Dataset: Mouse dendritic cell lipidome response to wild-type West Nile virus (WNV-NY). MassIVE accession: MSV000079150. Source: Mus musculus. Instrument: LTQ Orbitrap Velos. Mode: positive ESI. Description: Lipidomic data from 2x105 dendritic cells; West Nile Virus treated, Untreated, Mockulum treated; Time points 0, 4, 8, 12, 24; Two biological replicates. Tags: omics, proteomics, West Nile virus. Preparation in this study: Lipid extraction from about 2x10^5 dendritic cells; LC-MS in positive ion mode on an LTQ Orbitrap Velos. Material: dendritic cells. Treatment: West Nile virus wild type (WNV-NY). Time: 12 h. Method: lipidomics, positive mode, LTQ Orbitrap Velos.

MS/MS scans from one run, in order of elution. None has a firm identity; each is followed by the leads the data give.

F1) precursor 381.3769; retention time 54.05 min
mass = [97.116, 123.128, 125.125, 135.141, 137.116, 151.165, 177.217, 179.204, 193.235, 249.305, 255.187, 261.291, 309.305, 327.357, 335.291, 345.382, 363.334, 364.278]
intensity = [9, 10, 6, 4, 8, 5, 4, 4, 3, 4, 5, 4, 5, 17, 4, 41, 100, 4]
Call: The ion is C25H49O2+. A better scan would help confirm this. Some main peaks are unassigned, so the spectrum may be mixed.

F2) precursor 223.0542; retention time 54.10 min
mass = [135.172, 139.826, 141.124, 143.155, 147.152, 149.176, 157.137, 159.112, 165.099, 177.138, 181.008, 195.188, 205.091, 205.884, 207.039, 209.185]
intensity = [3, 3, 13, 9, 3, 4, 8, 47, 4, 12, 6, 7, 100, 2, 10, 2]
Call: No formula scored well. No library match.

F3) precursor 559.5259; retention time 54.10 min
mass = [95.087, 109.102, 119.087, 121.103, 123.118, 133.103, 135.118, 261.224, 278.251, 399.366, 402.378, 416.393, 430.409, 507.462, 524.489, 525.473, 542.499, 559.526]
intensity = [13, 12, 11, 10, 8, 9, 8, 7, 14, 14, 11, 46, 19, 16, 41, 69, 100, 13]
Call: Tentative composition C36H67N2O2+. A better scan would help confirm this. Confidence 0.78.
Peak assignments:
- 95.087: C7H11+
- 109.102: C8H13+
- 119.087: C9H11+
- 121.103: C9H13+
- 123.118: C9H15+
- 133.103: C10H13+
- 135.118: C10H15+
- 261.224: C18H29O+
- 278.251: C18H32NO+
- 399.366: C28H47O+
- 402.378: C27H48NO+
- 416.393: C28H50NO+
- 430.409: C29H52NO+
- 524.489: C36H62NO+ (H2O + NH3 lost)
- 542.499: C36H64NO2+ (NH3 lost)
- 559.526: C36H67N2O2+ precursor

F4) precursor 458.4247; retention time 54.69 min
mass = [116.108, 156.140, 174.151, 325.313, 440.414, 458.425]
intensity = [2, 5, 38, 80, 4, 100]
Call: Likely formula C27H55NO4 ([M+H]+, ion C27H56NO4+). Class: Fatty Acyls. A better scan would help confirm this. Confidence 0.83.
Peak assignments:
- 156.140: C9H18NO+
- 174.151: C9H20NO2+
- 325.313: C21H41O2+
- 440.414: C27H54NO3+ (H2O lost)
- 458.425: C27H56NO4+ precursor

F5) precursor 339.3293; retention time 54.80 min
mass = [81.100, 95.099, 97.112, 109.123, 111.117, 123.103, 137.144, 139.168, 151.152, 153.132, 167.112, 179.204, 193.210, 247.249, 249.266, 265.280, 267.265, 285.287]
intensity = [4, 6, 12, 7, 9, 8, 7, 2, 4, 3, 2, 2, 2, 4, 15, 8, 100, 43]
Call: The ion is C22H43O2+. A better scan would help confirm this. Some main peaks are unassigned, so the spectrum may be mixed.

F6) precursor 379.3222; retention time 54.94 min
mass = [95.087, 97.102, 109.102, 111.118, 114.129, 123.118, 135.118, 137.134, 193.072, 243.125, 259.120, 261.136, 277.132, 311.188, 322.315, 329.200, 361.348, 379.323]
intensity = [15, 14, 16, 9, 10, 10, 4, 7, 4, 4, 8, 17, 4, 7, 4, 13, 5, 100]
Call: Low-mass fragments fit 114.129 C7H16N+, 111.118 C8H15+, 97.102 C7H13+. No formula scored well. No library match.

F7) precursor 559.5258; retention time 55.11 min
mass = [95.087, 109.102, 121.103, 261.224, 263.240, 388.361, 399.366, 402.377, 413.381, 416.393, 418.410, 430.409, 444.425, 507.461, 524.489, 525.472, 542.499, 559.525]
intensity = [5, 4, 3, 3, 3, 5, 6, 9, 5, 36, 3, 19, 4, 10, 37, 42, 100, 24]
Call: Tentative composition C36H67N2O2+. Confidence 0.81.
Peak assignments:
- 95.087: C7H11+
- 388.361: C26H46NO+
- 399.366: C28H47O+
- 402.377: C27H48NO+
- 413.381: C29H49O+
- 416.393: C28H50NO+
- 430.409: C29H52NO+
- 524.489: C36H62NO+ (H2O + NH3 lost)
- 542.499: C36H64NO2+ (NH3 lost)
- 559.525: C36H67N2O2+ precursor

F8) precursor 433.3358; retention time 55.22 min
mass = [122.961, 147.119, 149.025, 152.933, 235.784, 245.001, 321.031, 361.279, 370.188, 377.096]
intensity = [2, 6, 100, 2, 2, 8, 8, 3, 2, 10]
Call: Tentative composition C25H46NaO4+. This ion alone may not settle the call. Some main peaks are unassigned, so the spectrum may be mixed.

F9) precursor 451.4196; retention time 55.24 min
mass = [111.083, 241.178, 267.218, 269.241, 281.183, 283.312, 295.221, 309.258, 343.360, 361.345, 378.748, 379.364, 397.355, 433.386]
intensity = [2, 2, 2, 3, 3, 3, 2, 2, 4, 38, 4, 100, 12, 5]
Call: The ion is C29H55O3+. A better scan would help confirm this. Confidence 0.95.
Peak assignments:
- 379.364: C25H47O2+ (C4H8O lost)

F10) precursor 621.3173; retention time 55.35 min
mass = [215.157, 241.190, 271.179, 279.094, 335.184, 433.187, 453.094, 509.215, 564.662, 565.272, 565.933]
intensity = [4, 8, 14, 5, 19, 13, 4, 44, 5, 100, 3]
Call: The ion is C33H51O7P2+. A better scan would help confirm this. Some main peaks are unassigned, so the spectrum may be mixed.

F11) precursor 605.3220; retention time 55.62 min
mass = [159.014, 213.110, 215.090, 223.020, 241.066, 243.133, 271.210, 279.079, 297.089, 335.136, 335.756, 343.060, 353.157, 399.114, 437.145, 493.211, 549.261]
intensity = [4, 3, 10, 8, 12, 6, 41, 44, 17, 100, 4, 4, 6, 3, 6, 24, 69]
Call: [M+H]+ of C33H50O6P2, probably Bis (2,4-di-tert-butylphenyl) pentaerythritol diphosphite, CC(C)(C)c1ccc(OP2OCC3(CO2)COP(Oc2ccc(C(C)(C)C)cc2C(C)(C)C)OC3)c(C(C)(C)C)c1. Class: Benzene and substituted derivatives. A better scan would help confirm this. Confidence 0.73.
Peak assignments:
- 215.090: C17H11+
- 271.210: C19H27O+
- 549.261: C29H43O6P2+ (C4H8 lost)
Candidates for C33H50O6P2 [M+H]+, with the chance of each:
- Bis (2,4-di-tert-butylphenyl) pentaerythritol diphosphite, CC(C)(C)c1ccc(OP2OCC3(CO2)COP(Oc2ccc(C(C)(C)C)cc2C(C)(C)C)OC3)c(C(C)(C)C)c1, p=73%
- none of these, p=27%

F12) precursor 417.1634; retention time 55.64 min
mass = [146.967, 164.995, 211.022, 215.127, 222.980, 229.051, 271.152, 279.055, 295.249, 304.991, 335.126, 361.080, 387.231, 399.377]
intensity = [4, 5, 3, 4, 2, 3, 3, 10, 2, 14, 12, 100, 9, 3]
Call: The ion is C19H31O6P2+. A better scan would help confirm this. Some main peaks are unassigned, so the spectrum may be mixed.

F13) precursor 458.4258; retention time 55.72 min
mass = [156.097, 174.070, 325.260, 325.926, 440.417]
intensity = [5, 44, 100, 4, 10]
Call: The ion is C27H56NO4+. A better scan would help confirm this. Some main peaks are unassigned, so the spectrum may be mixed.

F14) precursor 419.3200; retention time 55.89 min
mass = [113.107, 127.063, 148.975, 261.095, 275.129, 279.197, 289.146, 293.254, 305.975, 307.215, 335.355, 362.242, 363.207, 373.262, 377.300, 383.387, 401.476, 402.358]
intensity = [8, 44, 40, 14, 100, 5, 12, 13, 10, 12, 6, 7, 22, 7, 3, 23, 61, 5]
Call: Tentative composition C26H43O4+. A better scan would help confirm this. Some main peaks are unassigned, so the spectrum may be mixed.

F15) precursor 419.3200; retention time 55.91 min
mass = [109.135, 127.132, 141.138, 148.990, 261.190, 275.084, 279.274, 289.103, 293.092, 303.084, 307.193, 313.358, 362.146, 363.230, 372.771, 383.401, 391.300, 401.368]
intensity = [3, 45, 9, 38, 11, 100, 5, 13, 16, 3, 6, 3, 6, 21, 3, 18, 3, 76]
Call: Tentative composition C26H43O4+. A better scan would help confirm this. Some main peaks are unassigned, so the spectrum may be mixed.

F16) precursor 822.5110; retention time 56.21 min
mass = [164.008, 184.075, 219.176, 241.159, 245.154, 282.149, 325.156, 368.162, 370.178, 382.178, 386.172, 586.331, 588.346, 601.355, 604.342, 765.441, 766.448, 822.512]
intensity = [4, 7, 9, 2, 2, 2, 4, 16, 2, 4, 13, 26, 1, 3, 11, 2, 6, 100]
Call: Likely formula C48H69N3O7 ([M+Na]+, ion C48H69N3NaO7+). Confidence 0.89.
Peak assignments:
- 164.008: C4H3N3NaO3+
- 766.448: C44H61N3NaO7+ (C4H8 lost)
- 822.512: C48H69N3NaO7+ precursor
Candidates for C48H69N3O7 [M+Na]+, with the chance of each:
- CC(C)(C)c1cc(Cn2c(=O)n(Cc3cc(C(C)(C)C)c(O)c(C(C)(C)C)c3)c(=O)n(Cc3cc(C(C)(C)C)c(O)c(C(C)(C)CO)c3)c2=O)cc(C(C)(C)C)c1O (in silico), p=7%
- CC(C)(C)c1cc(Cn2c(=O)n(Cc3cc(C(C)(C)C)c(O)c(C(C)(C)C)c3)c(=O)n(C(O)c3cc(C(C)(C)C)c(O)c(C(C)(C)C)c3)c2=O)cc(C(C)(C)C)c1O (in silico), p=4%
- CC(C)(C)c1cc(Cn2c(=O)n(Cc3cc(C(C)(C)C)c(O)c(C(C)(C)C)c3)c(=O)n(Cc3cc(C(C)(C)C)c(O)c(C(C)(C)C)c3O)c2=O)cc(C(C)(C)C)c1O (in silico), p=4%
- none of these, p=85%

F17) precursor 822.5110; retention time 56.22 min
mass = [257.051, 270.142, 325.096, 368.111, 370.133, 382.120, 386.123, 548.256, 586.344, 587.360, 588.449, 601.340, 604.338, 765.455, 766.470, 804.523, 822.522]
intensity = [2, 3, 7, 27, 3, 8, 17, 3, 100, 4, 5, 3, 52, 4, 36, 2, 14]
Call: Likely formula C48H69N3O7 ([M+Na]+, ion C48H69N3NaO7+). A better scan would help confirm this. Confidence 0.83.
Peak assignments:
- 325.096: C19H14N2NaO2+
- 586.344: C37H45N3NaO2+
- 765.455: C45H62N2NaO7+ (C3H7N lost)
Candidates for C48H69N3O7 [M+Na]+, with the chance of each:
- CC(C)(C)c1cc(Cn2c(=O)n(Cc3cc(C(C)(C)C)c(O)c(C(C)(C)C)c3)c(=O)n(Cc3cc(C(C)(C)C)c(O)c(C(C)(C)CO)c3)c2=O)cc(C(C)(C)C)c1O (in silico), p=5%
- CC(C)(C)c1cc(Cn2c(=O)n(Cc3cc(C(C)(C)C)c(O)c(C(C)(C)C)c3)c(=O)n(C(O)c3cc(C(C)(C)C)c(O)c(C(C)(C)C)c3)c2=O)cc(C(C)(C)C)c1O (in silico), p=3%
- CC(C)(C)c1cc(Cn2c(=O)n(Cc3cc(C(C)(C)C)c(O)c(C(C)(C)C)c3)c(=O)n(Cc3cc(C(C)(C)C)c(O)c(C(C)(C)C)c3O)c2=O)cc(C(C)(C)C)c1O (in silico), p=3%
- none of these, p=89%

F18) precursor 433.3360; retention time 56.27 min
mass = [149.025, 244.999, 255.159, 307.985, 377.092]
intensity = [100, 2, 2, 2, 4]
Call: Tentative composition C25H46NaO4+. This ion alone may not settle the call. Some main peaks are unassigned, so the spectrum may be mixed.

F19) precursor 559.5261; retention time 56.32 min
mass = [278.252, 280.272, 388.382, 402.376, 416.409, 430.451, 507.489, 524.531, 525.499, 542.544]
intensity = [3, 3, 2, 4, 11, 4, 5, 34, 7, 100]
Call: Tentative composition C36H67N2O2+. A better scan would help confirm this. Some main peaks are unassigned, so the spectrum may be mixed.

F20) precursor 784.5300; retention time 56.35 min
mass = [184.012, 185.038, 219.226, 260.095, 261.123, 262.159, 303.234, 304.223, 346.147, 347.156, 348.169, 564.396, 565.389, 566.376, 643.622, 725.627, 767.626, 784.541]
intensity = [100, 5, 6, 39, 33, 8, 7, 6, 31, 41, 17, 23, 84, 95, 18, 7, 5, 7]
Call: Tentative composition C48H70N3O6+. This ion alone may not settle the call. Confidence 0.57.
Peak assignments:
- 260.095: C14H14NO4+
- 784.541: C48H70N3O6+ precursor

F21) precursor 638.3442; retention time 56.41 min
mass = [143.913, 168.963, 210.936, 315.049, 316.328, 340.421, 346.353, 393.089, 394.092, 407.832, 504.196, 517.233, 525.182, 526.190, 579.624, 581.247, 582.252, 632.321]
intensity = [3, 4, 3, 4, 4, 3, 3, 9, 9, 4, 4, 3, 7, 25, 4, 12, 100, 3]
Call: The ion is C33H54NO7P2+. This ion alone may not settle the call. Some main peaks are unassigned, so the spectrum may be mixed.

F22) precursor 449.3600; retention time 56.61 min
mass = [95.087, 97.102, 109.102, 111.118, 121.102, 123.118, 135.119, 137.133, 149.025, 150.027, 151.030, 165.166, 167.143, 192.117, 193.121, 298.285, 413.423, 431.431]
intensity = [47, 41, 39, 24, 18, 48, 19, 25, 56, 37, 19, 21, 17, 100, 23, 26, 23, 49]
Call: Low-mass fragments fit 165.166 C12H21+, 135.119 C10H15+, 111.118 C8H15+, 97.102 C7H13+. No formula scored well. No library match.

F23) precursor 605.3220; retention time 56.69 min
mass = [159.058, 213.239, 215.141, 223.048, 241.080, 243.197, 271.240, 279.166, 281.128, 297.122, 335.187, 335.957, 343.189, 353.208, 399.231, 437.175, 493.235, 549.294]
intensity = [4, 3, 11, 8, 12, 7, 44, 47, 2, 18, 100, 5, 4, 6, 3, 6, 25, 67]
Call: The ion is C33H51O6P2+. Class: Benzene and substituted derivatives. A better scan would help confirm this. Confidence 0.97.
Peak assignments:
- 243.197: C14H27O3+
- 493.235: C26H39O5P2+
- 549.294: C30H47O5P2+ (C3H4O lost)

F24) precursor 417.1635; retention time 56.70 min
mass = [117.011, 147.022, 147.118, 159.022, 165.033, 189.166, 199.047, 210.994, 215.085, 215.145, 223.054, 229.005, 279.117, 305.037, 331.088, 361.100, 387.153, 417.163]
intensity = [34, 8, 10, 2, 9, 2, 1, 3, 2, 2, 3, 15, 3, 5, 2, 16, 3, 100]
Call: [M+H]+ of C19H30O6P2; a weak lead is CC(C)(C)c1ccc(OP2OCC3(COP(O)OC3)CO2)c(C(C)(C)C)c1 or something close to it. Confidence 0.52.
Peak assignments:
- 147.022: C5H8O3P+
- 147.118: C11H15+
- 159.022: C6H8O3P+
- 189.166: C14H21+
- 210.994: C5H9O5P2+
- 215.085: C10H16O3P+
- 215.145: C15H19O+
- 305.037: C11H15O6P2+
- 331.088: C14H21O5P2+ (C5H10O lost)
- 361.100: C15H23O6P2+ (C4H8 lost)
- 387.153: C18H29O5P2+ (CH2O lost)
- 417.163: C19H31O6P2+ precursor
Candidates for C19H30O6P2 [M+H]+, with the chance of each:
- CC(C)(C)c1ccc(OP2OCC3(COP(O)OC3)CO2)c(C(C)(C)C)c1, p=35%
- CC(C)(C)c1cccc(C(C)(C)C)c1OP1OCC2(COP(O)OC2)CO1 (in silico), p=3%
- none of these, p=62%

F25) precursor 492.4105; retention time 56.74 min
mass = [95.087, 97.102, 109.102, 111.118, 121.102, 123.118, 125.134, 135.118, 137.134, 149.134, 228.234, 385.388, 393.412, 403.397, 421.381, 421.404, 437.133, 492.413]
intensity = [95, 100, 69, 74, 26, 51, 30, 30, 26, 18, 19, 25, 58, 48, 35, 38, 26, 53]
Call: Low-mass fragments fit 125.134 C9H17+, 111.118 C8H15+, 97.102 C7H13+. Formula candidates: C30H54NO4+ (84% of fragment height). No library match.
